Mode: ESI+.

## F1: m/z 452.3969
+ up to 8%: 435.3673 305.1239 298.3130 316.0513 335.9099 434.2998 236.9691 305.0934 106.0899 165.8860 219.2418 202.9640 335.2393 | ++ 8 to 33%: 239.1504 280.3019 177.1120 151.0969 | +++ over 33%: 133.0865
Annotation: Likely formula C24H50O6 ([M+NH4]+, ion C24H54NO6+). Likely class: Organooxygen compounds. This scan alone may not settle the call. Eluted at 558 s.
Fragment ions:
  m/z 151.0969 C6H15O4+
  m/z 239.1504 C10H23O6+
Chance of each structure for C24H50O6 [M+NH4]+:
  CCCCCCCCCCCCCCOCCOCCOCCOCCOCCO (0.47)
  not listed (0.53)

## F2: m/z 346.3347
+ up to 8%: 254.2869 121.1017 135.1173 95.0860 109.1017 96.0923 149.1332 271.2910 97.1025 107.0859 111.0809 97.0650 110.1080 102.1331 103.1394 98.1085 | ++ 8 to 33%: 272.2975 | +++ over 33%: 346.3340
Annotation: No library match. No confident formula. Fragments with one fitting formula: 135.1173 C10H15+, 121.1017 C9H13+, 111.0809 C7H11O+, 109.1017 C8H13+, 107.0859 C8H11+, 97.0650 C6H9O+, 95.0860 C7H11+. Eluted at 602 s.

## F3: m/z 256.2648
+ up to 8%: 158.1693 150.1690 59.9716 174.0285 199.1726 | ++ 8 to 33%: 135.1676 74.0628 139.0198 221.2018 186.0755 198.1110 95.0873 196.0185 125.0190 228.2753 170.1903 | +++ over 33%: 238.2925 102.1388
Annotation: Best ion formula, uncertain: C16H34NO+. This scan alone may not settle the call. Much of the strong signal is not assigned to this ion. Eluted at 565 s.

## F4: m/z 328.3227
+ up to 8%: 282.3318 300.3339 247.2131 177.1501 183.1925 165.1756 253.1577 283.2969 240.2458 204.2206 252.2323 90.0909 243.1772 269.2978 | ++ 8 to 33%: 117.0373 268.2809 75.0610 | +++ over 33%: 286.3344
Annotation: Best ion formula, uncertain: C20H42NO2+. Much of the strong signal is not assigned to this ion. Eluted at 597 s.

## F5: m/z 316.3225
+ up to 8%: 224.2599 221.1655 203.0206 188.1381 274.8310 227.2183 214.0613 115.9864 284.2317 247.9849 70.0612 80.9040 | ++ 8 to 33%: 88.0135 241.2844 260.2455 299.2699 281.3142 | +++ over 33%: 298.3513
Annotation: Best ion formula, uncertain: C19H42NO2+. Much of the strong signal is not assigned to this ion. Eluted at 582 s.

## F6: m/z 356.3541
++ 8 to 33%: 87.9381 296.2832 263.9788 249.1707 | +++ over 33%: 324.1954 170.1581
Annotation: Best ion formula, uncertain: C22H46NO2+. Much of the strong signal is not assigned to this ion. Eluted at 556 s.

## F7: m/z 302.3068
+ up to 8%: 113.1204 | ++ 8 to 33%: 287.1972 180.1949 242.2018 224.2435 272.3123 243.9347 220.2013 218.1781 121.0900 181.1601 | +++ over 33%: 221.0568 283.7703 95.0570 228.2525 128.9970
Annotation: Ion formula C18H40NO2+; adduct and structure open. Much of the strong signal is not assigned to this ion. Eluted at 549 s.

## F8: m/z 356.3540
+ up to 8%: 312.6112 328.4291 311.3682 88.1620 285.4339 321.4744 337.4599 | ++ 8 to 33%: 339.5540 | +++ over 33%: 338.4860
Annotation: Best ion formula, uncertain: C22H46NO2+. This scan alone may not settle the call. Much of the strong signal is not assigned to this ion. Eluted at 596 s.

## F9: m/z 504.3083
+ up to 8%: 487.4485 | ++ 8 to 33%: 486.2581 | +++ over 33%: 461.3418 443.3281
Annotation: Best ion formula, uncertain: C23H48NNaO7P+. This scan alone may not settle the call. Much of the strong signal is not assigned to this ion. Eluted at 575 s.

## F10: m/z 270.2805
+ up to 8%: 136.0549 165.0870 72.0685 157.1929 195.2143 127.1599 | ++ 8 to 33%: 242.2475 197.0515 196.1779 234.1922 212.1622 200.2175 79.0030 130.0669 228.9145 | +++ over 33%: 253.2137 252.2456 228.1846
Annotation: Best ion formula, uncertain: C17H36NO+. This scan alone may not settle the call. Much of the strong signal is not assigned to this ion. Eluted at 593 s.

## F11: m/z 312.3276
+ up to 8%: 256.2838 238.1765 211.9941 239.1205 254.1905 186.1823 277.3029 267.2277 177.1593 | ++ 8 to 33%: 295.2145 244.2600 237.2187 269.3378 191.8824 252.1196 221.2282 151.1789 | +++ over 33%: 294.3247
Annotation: Best ion formula, uncertain: C20H42NO+. This scan alone may not settle the call. Much of the strong signal is not assigned to this ion. Eluted at 591 s.

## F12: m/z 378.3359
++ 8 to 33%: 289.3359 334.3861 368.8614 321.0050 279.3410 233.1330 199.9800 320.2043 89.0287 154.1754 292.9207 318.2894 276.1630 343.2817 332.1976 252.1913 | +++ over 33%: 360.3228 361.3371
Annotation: Ion formula C22H45NNaO2+; adduct and structure open. This ion alone may not settle the call. Much of the strong signal is not assigned to this ion. Eluted at 599 s.

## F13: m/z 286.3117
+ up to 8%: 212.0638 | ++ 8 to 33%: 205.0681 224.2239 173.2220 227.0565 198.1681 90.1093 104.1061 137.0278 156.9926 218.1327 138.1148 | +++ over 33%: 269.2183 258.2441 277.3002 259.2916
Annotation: Best ion formula, uncertain: C18H40NO+. This scan alone may not settle the call. Much of the strong signal is not assigned to this ion. Eluted at 562 s.

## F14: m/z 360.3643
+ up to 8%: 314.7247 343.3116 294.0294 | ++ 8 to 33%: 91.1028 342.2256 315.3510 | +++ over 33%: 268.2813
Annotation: Ion formula C25H46N+; adduct and structure open. This scan alone may not settle the call. Much of the strong signal is not assigned to this ion. Eluted at 557 s.

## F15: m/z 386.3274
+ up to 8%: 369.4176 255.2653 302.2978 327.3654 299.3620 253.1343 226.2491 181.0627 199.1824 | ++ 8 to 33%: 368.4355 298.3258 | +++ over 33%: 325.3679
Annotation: Best ion formula, uncertain: C22H44NO4+. This scan alone may not settle the call. Much of the strong signal is not assigned to this ion. Eluted at 602 s.

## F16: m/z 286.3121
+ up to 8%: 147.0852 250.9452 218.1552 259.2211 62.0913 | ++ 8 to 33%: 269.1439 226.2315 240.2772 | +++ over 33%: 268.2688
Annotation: Best ion formula, uncertain: C18H40NO+. This scan alone may not settle the call. Much of the strong signal is not assigned to this ion. Eluted at 585 s.

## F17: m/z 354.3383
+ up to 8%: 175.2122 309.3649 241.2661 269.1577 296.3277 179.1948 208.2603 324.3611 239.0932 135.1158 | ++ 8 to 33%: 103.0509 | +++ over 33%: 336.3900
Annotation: Best ion formula, uncertain: C22H44NO2+. This scan alone may not settle the call. Much of the strong signal is not assigned to this ion. Eluted at 565 s.

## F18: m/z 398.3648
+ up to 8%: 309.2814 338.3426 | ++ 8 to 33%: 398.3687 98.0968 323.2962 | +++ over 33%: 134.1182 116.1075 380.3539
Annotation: A weak lead: FA 18:1 amide of diisopropanolamine, C24H47NO3, [M+H]+. Eluted at 596 s.
Fragment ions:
  m/z 98.0968 C6H12N+
  m/z 116.1075 C6H14NO+
  m/z 134.1182 C6H16NO2+
  m/z 309.2814 C20H37O2+ (C4H11NO lost)
  m/z 323.2962 C21H39O2+ (C3H9NO lost)
  m/z 380.3539 C24H46NO2+ (H2O lost)
  m/z 398.3687 C24H48NO3+ precursor

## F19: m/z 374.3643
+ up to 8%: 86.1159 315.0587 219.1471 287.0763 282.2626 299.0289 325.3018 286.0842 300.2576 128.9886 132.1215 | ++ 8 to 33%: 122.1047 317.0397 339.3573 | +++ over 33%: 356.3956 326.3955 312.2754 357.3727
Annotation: Best ion formula, uncertain: C22H48NO3+. This ion alone may not settle the call. Much of the strong signal is not assigned to this ion. Eluted at 553 s.

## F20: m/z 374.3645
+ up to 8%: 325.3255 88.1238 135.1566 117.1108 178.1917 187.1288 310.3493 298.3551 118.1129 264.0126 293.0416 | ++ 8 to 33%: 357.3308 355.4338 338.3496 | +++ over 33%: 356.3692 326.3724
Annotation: Best ion formula, uncertain: C22H48NO3+. Much of the strong signal is not assigned to this ion. Eluted at 580 s.

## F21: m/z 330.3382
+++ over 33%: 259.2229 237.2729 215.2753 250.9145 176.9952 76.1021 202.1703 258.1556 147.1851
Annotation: Best ion formula, uncertain: C20H44NO2+. Much of the strong signal is not assigned to this ion. Eluted at 574 s.

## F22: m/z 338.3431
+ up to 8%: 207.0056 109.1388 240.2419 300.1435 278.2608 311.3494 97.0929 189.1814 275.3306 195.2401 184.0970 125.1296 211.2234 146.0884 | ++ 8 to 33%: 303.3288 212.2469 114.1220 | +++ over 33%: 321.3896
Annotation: Best ion formula, uncertain: C22H44NO+. This ion alone may not settle the call. Much of the strong signal is not assigned to this ion. Eluted at 560 s.

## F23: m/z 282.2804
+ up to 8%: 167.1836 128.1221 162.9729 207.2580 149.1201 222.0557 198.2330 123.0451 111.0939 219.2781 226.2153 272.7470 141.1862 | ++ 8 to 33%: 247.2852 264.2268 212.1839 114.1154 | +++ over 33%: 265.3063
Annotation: Best ion formula, uncertain: C18H36NO+. Much of the strong signal is not assigned to this ion. Eluted at 563 s.

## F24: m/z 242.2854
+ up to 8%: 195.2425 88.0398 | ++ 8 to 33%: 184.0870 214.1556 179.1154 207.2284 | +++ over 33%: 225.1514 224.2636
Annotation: Ion formula C16H36N+; adduct and structure open. Much of the strong signal is not assigned to this ion. Eluted at 570 s.

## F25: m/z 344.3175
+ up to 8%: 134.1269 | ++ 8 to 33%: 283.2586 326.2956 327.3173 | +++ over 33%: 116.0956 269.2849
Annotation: Best ion formula, uncertain: C20H42NO3+. Much of the strong signal is not assigned to this ion. Eluted at 545 s.

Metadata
Organism or sample type: Homo sapiens
Mass spectrometer: LTQ Orbitrap Velos
Study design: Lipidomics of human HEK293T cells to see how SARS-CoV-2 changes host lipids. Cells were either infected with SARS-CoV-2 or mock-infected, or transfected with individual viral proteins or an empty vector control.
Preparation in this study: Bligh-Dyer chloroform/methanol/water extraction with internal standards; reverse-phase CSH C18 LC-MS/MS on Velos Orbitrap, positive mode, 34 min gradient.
Time: 48 h
Treatment: viral protein NSP7 plasmid
Material: cells
Strain: HEK293T
Dataset: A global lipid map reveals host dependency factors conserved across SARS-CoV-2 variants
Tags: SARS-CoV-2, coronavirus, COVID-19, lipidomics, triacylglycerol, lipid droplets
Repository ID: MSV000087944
